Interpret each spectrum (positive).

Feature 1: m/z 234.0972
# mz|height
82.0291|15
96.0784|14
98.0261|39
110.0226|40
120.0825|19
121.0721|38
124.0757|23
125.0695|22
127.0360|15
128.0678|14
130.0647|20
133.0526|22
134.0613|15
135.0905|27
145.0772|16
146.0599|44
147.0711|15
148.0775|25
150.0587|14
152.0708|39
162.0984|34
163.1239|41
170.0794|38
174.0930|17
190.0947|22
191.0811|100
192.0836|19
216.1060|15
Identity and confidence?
Fragments with one fitting formula: 82.0291 C4H4NO+. Formula: undetermined. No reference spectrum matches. tR 155 s.

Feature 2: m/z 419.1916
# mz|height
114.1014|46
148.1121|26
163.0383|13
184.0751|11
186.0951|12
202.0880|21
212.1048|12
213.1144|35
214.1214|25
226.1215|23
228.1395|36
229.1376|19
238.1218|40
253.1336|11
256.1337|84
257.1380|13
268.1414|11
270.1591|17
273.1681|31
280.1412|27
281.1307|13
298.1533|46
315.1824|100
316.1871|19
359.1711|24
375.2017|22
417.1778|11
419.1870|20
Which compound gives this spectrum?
Precursor loses CO2 to 375.2017, C2H4O2 to 359.1711. Fragments with one fitting formula: 148.1121 C10H14N+, 114.1014 C5H12N3+. Formula: undetermined. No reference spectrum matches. tR 123 s.

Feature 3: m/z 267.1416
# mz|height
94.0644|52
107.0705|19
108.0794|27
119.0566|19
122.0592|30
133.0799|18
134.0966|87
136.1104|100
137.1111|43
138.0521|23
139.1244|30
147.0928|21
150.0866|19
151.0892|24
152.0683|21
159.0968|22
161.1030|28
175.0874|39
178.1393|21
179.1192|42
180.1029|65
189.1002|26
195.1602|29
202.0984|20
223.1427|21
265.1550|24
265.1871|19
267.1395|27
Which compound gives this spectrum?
Formula: undetermined. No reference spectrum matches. tR 133 s.

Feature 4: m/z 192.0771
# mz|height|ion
92.0508|13|
94.0647|10|C6H8N+ (C3H2N2O2 lost)
102.0344|14|C7H4N+ (C2H6N2O2 lost)
107.0496|10|C7H7O+ (C2H3N3O lost)
108.0869|10|
112.1114|11|
117.0565|15|C8H7N+•
118.0730|10|
119.0605|46|C7H7N2+ (C2H3NO2 lost)
120.0448|13|C7H6NO+ (C2H4N2O lost)
120.0638|11|
130.0658|12|
136.1110|10|
144.9754|11|
145.0767|10|
146.0708|59|C8H8N3+ (CH2O2 lost)
147.0546|10|C8H7N2O+ (CH3NO lost)
147.0715|11|
151.0737|10|
157.0733|11|
170.0654|11|
173.1078|10|
174.0661|100|C9H8N3O+ (H2O lost)
175.0698|15|
175.0784|17|
176.1144|10|
190.1017|15|
192.0765|11|C9H10N3O2+ (precursor)
What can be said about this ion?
Ion C9H10N3O2+, likely [M+H]+ of C9H9N3O2; structure open. tR 136 s.

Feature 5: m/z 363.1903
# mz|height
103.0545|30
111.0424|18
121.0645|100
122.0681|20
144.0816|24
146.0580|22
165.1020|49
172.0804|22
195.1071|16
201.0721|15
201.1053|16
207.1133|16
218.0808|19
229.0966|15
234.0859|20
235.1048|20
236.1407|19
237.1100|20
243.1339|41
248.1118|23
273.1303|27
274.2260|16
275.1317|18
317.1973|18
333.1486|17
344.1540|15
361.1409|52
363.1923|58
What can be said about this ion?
Fragments with one fitting formula: 144.0816 C10H10N+, 103.0545 C8H7+. Formula: undetermined. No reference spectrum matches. tR 127 s.

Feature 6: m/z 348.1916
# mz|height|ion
103.0573|9|
121.0641|100|C8H9O+
122.0633|13|
132.0725|10|
133.0759|15|C8H9N2+
134.0620|14|
135.0583|11|
148.1032|10|
149.1079|10|C9H13N2+
151.0880|11|
160.0897|12|
161.0728|9|
162.1348|10|
175.0868|17|C10H11N2O+
182.1030|14|
188.0729|10|
193.0979|51|C10H13N2O2+
210.1238|10|C10H16N3O2+
211.1080|69|C10H15N2O3+
212.1051|11|C11H16O4+•
219.1101|16|
228.1341|20|C10H18N3O3+
244.1093|12|
313.1565|18|C18H21N2O3+ (H2O + NH3 lost)
331.1653|71|C18H23N2O4+ (NH3 lost)
332.1674|18|
333.1658|14|C17H23N3O4+•
348.1902|82|C18H26N3O4+ (precursor)
What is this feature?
Ion C18H26N3O4+, likely [M+H]+ of C18H25N3O4; structure open. tR 144 s.

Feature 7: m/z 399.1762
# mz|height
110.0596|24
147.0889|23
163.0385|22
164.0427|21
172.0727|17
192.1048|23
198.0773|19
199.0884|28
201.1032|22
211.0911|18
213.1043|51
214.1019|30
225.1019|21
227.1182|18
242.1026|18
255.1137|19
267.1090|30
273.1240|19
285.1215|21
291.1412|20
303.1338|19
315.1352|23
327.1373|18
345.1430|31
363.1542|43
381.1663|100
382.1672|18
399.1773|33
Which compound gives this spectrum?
Precursor loses H2O to 381.1663, 2 H2O to 363.1542, 3 H2O to 345.1430. Formula: undetermined. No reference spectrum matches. tR 146 s.

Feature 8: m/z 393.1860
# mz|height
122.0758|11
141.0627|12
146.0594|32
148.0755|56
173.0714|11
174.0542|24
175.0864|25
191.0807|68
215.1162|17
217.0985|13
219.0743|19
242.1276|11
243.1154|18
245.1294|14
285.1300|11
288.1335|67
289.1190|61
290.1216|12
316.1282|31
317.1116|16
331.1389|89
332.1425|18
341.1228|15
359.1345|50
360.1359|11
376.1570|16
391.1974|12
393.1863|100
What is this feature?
Formula candidates: C16H29N2O9+ (score 0.39, explains 79%). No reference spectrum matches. tR 125 s.

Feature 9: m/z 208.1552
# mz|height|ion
80.0537|6|
91.0549|6|C7H7+
95.0578|6|
106.0543|6|
107.0604|23|C6H7N2+
108.0682|22|C6H8N2+•
109.0735|11|
119.0733|6|
121.0759|9|C7H9N2+ (C3H9N3 lost)
122.0929|6|
125.0694|13|
133.0749|9|C8H9N2+ (C2H9N3 lost)
134.0802|8|
135.0909|6|C8H11N2+ (C2H7N3 lost)
136.1007|12|
149.1078|100|C9H13N2+ (CH5N3 lost)
150.1090|15|
151.1278|6|
154.1000|9|
161.0667|7|
162.0835|6|
162.1089|5|
165.1422|6|
167.1228|9|
173.0865|7|
176.0960|13|
176.1343|5|
191.0871|6|
Which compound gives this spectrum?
Ion C10H18N5+, likely [M+H]+ of C10H17N5; structure open. This scan alone may not settle the call. tR 162 s.

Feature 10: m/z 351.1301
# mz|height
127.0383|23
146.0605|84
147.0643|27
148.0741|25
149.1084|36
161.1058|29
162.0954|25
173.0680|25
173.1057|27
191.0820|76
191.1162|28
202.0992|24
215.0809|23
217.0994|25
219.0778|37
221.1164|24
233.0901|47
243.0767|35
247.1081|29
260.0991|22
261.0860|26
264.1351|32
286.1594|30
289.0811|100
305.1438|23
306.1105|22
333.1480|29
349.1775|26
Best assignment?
Formula candidates: C15H19N4O6+ (score 0.20, explains 78%). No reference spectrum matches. tR 130 s.

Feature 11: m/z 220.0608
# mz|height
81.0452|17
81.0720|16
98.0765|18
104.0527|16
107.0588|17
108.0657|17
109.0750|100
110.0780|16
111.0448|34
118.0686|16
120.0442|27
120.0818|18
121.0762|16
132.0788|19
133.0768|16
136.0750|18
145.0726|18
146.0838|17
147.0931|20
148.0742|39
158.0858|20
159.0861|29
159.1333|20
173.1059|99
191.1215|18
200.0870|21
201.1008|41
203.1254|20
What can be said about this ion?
Best ion formula, uncertain: C11H10NO4+. This ion alone may not settle the call. Some main peaks are unassigned, so the spectrum may be mixed. tR 128 s.

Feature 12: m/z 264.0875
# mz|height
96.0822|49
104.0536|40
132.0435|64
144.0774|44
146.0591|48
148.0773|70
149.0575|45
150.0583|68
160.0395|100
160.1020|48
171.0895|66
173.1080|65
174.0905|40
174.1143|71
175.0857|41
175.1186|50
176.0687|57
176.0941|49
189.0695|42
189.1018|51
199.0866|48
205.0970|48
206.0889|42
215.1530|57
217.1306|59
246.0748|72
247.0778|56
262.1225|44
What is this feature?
Best ion formula, uncertain: C13H14NO5+. Some main peaks are unassigned, so the spectrum may be mixed. tR 151 s.

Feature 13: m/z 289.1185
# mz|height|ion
77.0396|10|C6H5+
93.0715|12|
95.0473|21|
107.0510|94|
111.0450|14|C6H7O2+
119.0542|17|
120.0706|17|
121.0740|37|
123.0446|51|C7H7O2+
124.0456|14|
138.0570|12|
145.0746|11|
147.0451|27|C9H7O2+
148.0739|10|
161.0675|14|
165.0630|50|
166.0719|14|
178.0860|13|C10H12NO2+
197.0796|12|C10H13O4+ (C5H4N2 lost)
198.0932|16|
216.0787|12|C13H12O3+•
225.1026|100|C14H13N2O+ (CH2O2 + H2O lost)
226.1051|31|
228.1190|12|
271.1071|82|C15H15N2O3+ (H2O lost)
272.1085|15|
287.1580|11|
289.1167|11|C15H17N2O4+ (precursor)
Identity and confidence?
Ion C15H17N2O4+, likely [M+H]+ of C15H16N2O4; structure open. tR 155 s.
Chance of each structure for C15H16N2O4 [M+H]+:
- Apaziquone, Cn1c(C=CCO)c(CO)c2c1C(=O)C=C(N1CC1)C2=O (0.50)
- none of these (0.50)

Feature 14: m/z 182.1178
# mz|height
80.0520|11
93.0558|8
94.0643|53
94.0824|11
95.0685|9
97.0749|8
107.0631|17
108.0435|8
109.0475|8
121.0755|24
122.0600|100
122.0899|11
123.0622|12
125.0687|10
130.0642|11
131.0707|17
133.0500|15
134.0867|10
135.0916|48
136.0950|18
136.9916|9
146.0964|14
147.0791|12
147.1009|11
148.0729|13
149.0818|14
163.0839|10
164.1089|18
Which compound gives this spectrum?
Best ion formula, uncertain: C10H16NO2+. The call may need more than this one scan. Some main peaks are unassigned, so the spectrum may be mixed. tR 142 s.

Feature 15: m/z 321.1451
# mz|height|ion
108.0455|15|C6H6NO+
111.0425|13|
112.0839|13|
123.0918|12|C7H11N2+
134.0632|10|
145.0790|10|
146.0706|11|
158.0904|10|
161.0764|10|
164.0375|10|
172.0837|13|
174.0919|12|C11H12NO+
175.0853|21|C10H11N2O+
189.1043|10|
191.1185|12|C11H15N2O+
193.0943|21|
212.1071|10|C14H14NO+
226.0912|13|
231.1129|100|C13H15N2O2+ (C3H6O3 lost)
232.1148|16|
236.1287|12|C13H18NO3+ (C3H3NO2 lost)
249.1218|10|C13H17N2O3+ (C3H4O2 lost)
261.1210|10|
276.1689|10|
285.1245|13|C16H17N2O3+ (2 H2O lost)
305.1487|17|
319.1207|12|
321.1433|52|C16H21N2O5+ (precursor)
Identity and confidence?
Tentatively Eterobarb, CCC1(c2ccccc2)C(=O)N(COC)C(=O)N(COC)C1=O (C16H20N2O5, [M+H]+). tR 162 s.
Chance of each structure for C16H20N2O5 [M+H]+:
- Eterobarb, CCC1(c2ccccc2)C(=O)N(COC)C(=O)N(COC)C1=O (0.62)
- none of these (0.38)

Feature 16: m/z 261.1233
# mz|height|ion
91.0629|11|
95.0849|10|C7H11+
115.0564|12|
117.0559|12|
117.0780|12|
118.0639|94|C8H8N+
132.0797|29|C9H10N+
135.0913|12|C8H11N2+
142.0642|21|C10H8N+
143.0705|18|C7H11O3+
144.0808|29|C10H10N+
145.0872|11|C10H11N+•
146.0592|100|C9H8NO+
147.0678|16|C9H9NO+•
151.0925|12|
158.0842|25|C10H10N2+•
170.0574|26|
175.0823|12|
176.1290|13|
177.1029|12|C10H13N2O+ (C4H4O2 lost)
186.1064|11|
187.0900|14|
187.1796|13|
188.0710|56|C11H10NO2+ (C3H7NO lost)
197.1083|25|C13H13N2+ (CH2O2 + H2O lost)
202.1082|12|
216.1422|11|
218.1039|10|
Identity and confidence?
[M+H]+ of C14H16N2O3; a weak lead is 3-(1H-indol-3-yl)-2-(2-oxopropylamino)propanoic acid, CC(=O)CNC(Cc1c[nH]c2ccccc12)C(=O)O or something close to it. Likely class: Indoles and derivatives. tR 160 s.
Chance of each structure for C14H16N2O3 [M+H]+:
- 3-(1H-indol-3-yl)-2-(2-oxopropylamino)propanoic acid, CC(=O)CNC(Cc1c[nH]c2ccccc12)C(=O)O (0.44)
- CC(C=O)NC(Cc1c[nH]c2ccccc12)C(=O)O (0.04)
- none of these (0.52)

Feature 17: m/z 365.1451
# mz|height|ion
127.0366|8|
134.0600|37|C8H8NO+
142.0488|14|C6H8NO3+
146.0606|100|C9H8NO+
147.0639|17|
148.0795|13|
152.0731|8|
161.1117|7|
169.0898|7|
174.0528|26|
176.0751|15|
189.1039|9|
191.0817|49|C10H11N2O2+
192.0845|9|
201.1049|10|
219.0777|15|C11H11N2O3+
229.0966|18|C13H13N2O2+
235.1089|8|C12H15N2O3+
273.1229|7|C15H17N2O3+ (CH4N2O3 lost)
274.1149|7|
275.1027|14|C14H15N2O4+ (C2H6N2O2 lost)
277.1091|8|
284.1380|7|
303.0994|46|C15H15N2O5+ (CH6N2O lost)
320.1234|13|C15H18N3O5+ (CH3NO lost)
331.0922|7|
363.1482|8|
363.1894|13|
Identity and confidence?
Best ion formula, uncertain: C16H21N4O6+. tR 158 s.
Chance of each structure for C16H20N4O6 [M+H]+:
- NC(=O)C(CCC(=O)O)NC(=O)C(CC(=O)c1ccccc1N)NC=O (in silico) (0.11)
- none of these (0.89)

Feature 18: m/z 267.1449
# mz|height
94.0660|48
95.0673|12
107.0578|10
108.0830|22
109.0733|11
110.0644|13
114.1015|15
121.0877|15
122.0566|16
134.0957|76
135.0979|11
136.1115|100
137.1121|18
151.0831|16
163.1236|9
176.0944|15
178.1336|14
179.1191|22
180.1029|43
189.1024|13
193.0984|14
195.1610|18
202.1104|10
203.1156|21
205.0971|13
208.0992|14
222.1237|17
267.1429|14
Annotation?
Precursor loses CH3NO to 222.1237, C6H10O4 to 121.0877. Fragments with one fitting formula: 136.1115 C9H14N+, 114.1015 C5H12N3+, 94.0660 C6H8N+. Formula candidates: C12H19N4O3+ (score 0.20, explains 82%). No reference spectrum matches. tR 134 s.

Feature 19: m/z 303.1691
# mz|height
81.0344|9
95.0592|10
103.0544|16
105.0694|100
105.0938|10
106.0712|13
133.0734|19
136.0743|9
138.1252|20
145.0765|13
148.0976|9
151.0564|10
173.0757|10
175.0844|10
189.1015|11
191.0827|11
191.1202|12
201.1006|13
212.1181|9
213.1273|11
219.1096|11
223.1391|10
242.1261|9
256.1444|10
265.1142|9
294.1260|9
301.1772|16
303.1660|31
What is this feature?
Fragments with one fitting formula: 105.0694 C8H9+, 103.0544 C8H7+, 81.0344 C5H5O+. Formula: undetermined. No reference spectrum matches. tR 124 s.

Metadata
Organism or sample type: Solanum tuberosum
MS platform: maXis Impact
Strain: All Red
Treatment: Chips
Flesh color: Red
Material: potato tuber
Method: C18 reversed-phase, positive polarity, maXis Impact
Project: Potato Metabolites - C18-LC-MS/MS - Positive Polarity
